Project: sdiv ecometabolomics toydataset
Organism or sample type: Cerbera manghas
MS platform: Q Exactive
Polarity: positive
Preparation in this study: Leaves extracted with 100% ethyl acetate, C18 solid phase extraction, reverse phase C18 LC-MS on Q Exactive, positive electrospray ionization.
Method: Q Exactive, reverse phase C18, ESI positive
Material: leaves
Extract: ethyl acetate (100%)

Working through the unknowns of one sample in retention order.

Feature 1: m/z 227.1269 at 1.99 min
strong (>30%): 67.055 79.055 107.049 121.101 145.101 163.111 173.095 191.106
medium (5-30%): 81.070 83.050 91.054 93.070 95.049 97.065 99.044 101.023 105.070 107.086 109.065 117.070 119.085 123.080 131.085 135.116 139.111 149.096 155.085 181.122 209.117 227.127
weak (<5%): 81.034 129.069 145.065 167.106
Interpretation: Composition C12H19O4+; not identified further.
Peak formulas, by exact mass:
227.127 precursor
209.117 C12H17O3+
181.122 C11H17O2+
167.106 C10H15O2+
155.085 C12H11+
149.096 C10H13O+
145.101 C11H13+
145.065 C10H9O+
139.111 C9H15O+
131.085 C10H11+
129.069 C10H9+
123.080 C8H11O+
119.085 C9H11+
117.070 C9H9+
109.065 C7H9O+
107.086 C8H11+
107.049 C7H7O+
105.070 C8H9+
101.023 C4H5O3+
99.044 C5H7O2+
97.065 C6H9O+
95.049 C6H7O+
93.070 C7H9+
91.054 C7H7+
83.050 C5H7O+
81.070 C6H9+
81.034 C5H5O+
79.055 C6H7+
67.055 C5H7+

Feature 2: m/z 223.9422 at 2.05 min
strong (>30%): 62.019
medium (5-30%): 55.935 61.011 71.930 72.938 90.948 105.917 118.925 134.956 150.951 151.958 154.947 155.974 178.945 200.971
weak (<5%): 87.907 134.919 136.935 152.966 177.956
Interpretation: Likely inorganic or metal-containing ion.

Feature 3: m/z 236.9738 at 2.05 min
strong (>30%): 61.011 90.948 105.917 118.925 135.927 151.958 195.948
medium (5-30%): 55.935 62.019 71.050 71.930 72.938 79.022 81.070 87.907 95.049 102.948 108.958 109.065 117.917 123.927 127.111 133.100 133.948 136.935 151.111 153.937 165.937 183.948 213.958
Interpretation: Likely inorganic or metal-containing ion.

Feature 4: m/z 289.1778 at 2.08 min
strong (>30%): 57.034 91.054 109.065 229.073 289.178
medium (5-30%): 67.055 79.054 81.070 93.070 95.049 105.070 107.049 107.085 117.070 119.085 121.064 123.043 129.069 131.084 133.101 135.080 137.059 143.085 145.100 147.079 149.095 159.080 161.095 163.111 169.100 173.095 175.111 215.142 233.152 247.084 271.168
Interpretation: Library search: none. No formula scored well. Mass differences fit H2O to 271.168. Low-mass fragments fit 117.070 C9H9+, 107.085 C8H11+, 105.070 C8H9+, 93.070 C7H9+, 91.054 C7H7+, 81.070 C6H9+, 79.054 C6H7+, 67.055 C5H7+, 57.034 C3H5O+. Often a marker: 91.054 (benzyl or tropylium); isomers are possible.

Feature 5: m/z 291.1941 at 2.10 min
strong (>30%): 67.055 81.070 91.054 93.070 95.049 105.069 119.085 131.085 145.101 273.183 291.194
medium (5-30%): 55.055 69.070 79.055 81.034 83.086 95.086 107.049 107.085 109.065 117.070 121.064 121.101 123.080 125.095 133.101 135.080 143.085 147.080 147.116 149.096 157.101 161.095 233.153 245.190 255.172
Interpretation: Composition C18H27O3+; not identified further.
Peak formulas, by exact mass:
291.194 precursor
245.190 C17H25O+
233.153 C15H21O2+
157.101 C12H13+
149.096 C10H13O+
145.101 C11H13+
143.085 C11H11+
135.080 C9H11O+
125.095 C8H13O+
123.080 C8H11O+
121.064 C8H9O+
119.085 C9H11+
117.070 C9H9+
109.065 C7H9O+
107.085 C8H11+
107.049 C7H7O+
105.069 C8H9+
95.086 C7H11+
95.049 C6H7O+
93.070 C7H9+
91.054 C7H7+
83.086 C6H11+
81.070 C6H9+
81.034 C5H5O+
79.055 C6H7+
69.070 C5H9+
67.055 C5H7+
55.055 C4H7+

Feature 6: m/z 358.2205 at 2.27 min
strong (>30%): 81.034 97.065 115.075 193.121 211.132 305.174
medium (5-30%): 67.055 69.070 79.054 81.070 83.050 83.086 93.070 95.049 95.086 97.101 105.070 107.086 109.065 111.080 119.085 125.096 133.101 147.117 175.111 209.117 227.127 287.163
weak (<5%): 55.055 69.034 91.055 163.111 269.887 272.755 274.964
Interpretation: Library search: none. No formula scored well. Low-mass fragments fit 119.085 C9H11+, 107.086 C8H11+, 105.070 C8H9+, 97.101 C7H13+, 95.086 C7H11+, 93.070 C7H9+, 83.086 C6H11+, 81.070 C6H9+, 79.054 C6H7+, 69.070 C5H9+, 67.055 C5H7+.

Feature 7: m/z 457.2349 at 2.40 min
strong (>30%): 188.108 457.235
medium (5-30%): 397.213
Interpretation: Likely Vindoline, CCC12C=CCN3CCC4(c5ccc(OC)cc5N(C)C4C(O)(C(=O)OC)C1OC(C)=O)C32 (C25H32N2O6, [M+H]+). Class: Plumeran-type alkaloids.
Candidates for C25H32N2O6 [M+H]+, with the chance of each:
Vindoline, CCC12C=CCN3CCC4(c5ccc(OC)cc5N(C)C4C(O)(C(=O)OC)C1OC(C)=O)C32 (0.80)
CCC12C=CCN3CCC4(c5cc(C)c(OC)cc5NC4C(O)(C(=O)OC)C1OC(C)=O)C32 (0.07)
none of these (0.13)
Peak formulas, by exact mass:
457.235 precursor
397.213 C23H29N2O4+
188.108 C12H14NO+

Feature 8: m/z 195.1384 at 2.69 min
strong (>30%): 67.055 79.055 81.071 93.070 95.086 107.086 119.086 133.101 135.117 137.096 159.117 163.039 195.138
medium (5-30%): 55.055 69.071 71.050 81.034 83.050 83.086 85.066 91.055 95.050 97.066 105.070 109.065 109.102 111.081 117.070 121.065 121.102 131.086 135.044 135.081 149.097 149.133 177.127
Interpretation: Composition C12H19O2+; not identified further.
Peak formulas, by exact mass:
195.138 precursor
177.127 C12H17O+
159.117 C12H15+
149.133 C11H17+
149.097 C10H13O+
137.096 C9H13O+
135.081 C9H11O+
131.086 C10H11+
121.065 C8H9O+
119.086 C9H11+
117.070 C9H9+
111.081 C7H11O+
109.102 C8H13+
109.065 C7H9O+
107.086 C8H11+
105.070 C8H9+
97.066 C6H9O+
95.086 C7H11+
95.050 C6H7O+
93.070 C7H9+
91.055 C7H7+
85.066 C5H9O+
83.086 C6H11+
83.050 C5H7O+
81.071 C6H9+
81.034 C5H5O+
79.055 C6H7+
71.050 C4H7O+
69.071 C5H9+
67.055 C5H7+
55.055 C4H7+

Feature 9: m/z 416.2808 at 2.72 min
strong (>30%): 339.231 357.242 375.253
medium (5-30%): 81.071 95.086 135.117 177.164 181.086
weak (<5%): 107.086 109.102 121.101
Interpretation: Best ion formula, uncertain: C25H38NO4+.
Peak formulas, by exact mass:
375.253 C23H35O4+
357.242 C23H33O3+
339.231 C23H31O2+
181.086 C10H13O3+
177.164 C13H21+
109.102 C8H13+
107.086 C8H11+
95.086 C7H11+
81.071 C6H9+

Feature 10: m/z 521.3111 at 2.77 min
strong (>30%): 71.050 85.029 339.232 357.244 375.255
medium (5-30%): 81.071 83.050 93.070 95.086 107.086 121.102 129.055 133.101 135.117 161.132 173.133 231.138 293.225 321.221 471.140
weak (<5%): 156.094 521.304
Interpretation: [M+H]+ of C29H44O8; probably CC1OC(OC2CCC3(C)C(CCC4C3CCC3(C)C(C5=CC(=O)OC5)CCC43O)C2)C(O)C(O)C1O or a near isomer. Class: Steroids and steroid derivatives.
Candidates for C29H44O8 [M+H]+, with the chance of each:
CC1OC(OC2CCC3(C)C(CCC4C3CCC3(C)C(C5=CC(=O)OC5)CCC43O)C2)C(O)C(O)C1O (0.34)
CC1OC(OC2CCC3(C)C(CCC4C5CCC(C6=CC(=O)OC6)C5(C)CC(O)C43)C2)C(O)C(O)C1O (0.04)
CC1OC(OC2CCC3(C)C(CCC4C3CCC3(C)C5(C=CC(=O)OC5)CCC43O)C2)C(O)C(O)C1O (0.03)
none of these (0.59)
Peak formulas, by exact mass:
375.255 C23H35O4+
357.244 C23H33O3+
339.232 C23H31O2+
231.138 C15H19O2+
173.133 C13H17+
129.055 C6H9O3+
107.086 C8H11+
95.086 C7H11+
93.070 C7H9+
85.029 C4H5O2+
83.050 C5H7O+
81.071 C6H9+
71.050 C4H7O+

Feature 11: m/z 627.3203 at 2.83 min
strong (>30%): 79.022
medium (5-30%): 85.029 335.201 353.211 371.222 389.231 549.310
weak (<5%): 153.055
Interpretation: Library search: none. Candidate ion formulas, none certain: C32H51O10S+ (100% of fragment height). Low-mass fragments fit 85.029 C4H5O2+.

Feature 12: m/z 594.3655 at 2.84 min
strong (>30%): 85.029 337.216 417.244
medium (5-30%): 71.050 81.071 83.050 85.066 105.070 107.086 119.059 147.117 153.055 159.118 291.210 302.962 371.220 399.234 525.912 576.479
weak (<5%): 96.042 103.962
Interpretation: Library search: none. No formula scored well. Low-mass fragments fit 159.118 C12H15+, 107.086 C8H11+, 105.070 C8H9+, 85.066 C5H9O+, 85.029 C4H5O2+, 83.050 C5H7O+, 81.071 C6H9+, 71.050 C4H7O+.

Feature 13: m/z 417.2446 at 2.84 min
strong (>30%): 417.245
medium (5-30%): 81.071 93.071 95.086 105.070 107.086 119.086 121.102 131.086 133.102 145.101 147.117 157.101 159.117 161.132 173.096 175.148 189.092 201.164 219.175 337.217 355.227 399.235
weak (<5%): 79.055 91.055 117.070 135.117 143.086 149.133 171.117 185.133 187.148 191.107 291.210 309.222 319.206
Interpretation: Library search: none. Candidate ion formulas, none certain: C28H33O3+ (100% of fragment height); C25H37O3S+ (100% of fragment height). Mass differences fit H2O to 399.235. Low-mass fragments fit 171.117 C13H15+, 161.132 C12H17+, 159.117 C12H15+, 157.101 C12H13+, 149.133 C11H17+, 145.101 C11H13+, 143.086 C11H11+, 131.086 C10H11+, 119.086 C9H11+, 117.070 C9H9+, 107.086 C8H11+, 105.070 C8H9+, 95.086 C7H11+, 93.071 C7H9+, 91.055 C7H7+, 81.071 C6H9+, 79.055 C6H7+. Often a marker: 91.055 (benzyl or tropylium); isomers are possible.

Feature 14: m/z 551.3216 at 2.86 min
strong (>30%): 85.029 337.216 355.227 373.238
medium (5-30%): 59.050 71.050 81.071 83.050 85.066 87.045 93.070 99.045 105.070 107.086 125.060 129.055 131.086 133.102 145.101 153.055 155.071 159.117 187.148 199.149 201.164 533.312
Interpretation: [M+H]+ of C30H46O9; a weak lead is COC1C(O)C(C)OC(OC2CCC3(CO)C(CCC4C3CCC3(C)C(C5=CC(=O)OC5)CCC43O)C2)C1O or something close to it.
Peak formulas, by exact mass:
533.312 C30H45O8+
373.238 C23H33O4+
355.227 C23H31O3+
201.164 C15H21+
199.149 C15H19+
187.148 C14H19+
159.117 C12H15+
155.071 C8H11O3+
153.055 C8H9O3+
145.101 C11H13+
131.086 C10H11+
129.055 C6H9O3+
125.060 C7H9O2+
107.086 C8H11+
105.070 C8H9+
99.045 C5H7O2+
93.070 C7H9+
87.045 C4H7O2+
85.066 C5H9O+
85.029 C4H5O2+
83.050 C5H7O+
81.071 C6H9+
71.050 C4H7O+
59.050 C3H7O+

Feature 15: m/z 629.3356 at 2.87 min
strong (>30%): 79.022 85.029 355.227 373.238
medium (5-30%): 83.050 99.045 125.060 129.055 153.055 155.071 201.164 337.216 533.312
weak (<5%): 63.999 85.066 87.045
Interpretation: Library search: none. Candidate ion formulas, none certain: C32H53O10S+ (100% of fragment height). Low-mass fragments fit 129.055 C6H9O3+, 99.045 C5H7O2+, 85.029 C4H5O2+, 83.050 C5H7O+.

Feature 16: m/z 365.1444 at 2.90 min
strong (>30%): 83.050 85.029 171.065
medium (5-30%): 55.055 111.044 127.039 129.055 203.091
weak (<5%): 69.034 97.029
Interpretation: Best ion formula, uncertain: C15H25O10+.
Peak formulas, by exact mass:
203.091 C9H15O5+
171.065 C8H11O4+
129.055 C6H9O3+
127.039 C6H7O3+
111.044 C6H7O2+
97.029 C5H5O2+
85.029 C4H5O2+
83.050 C5H7O+
69.034 C4H5O+
55.055 C4H7+
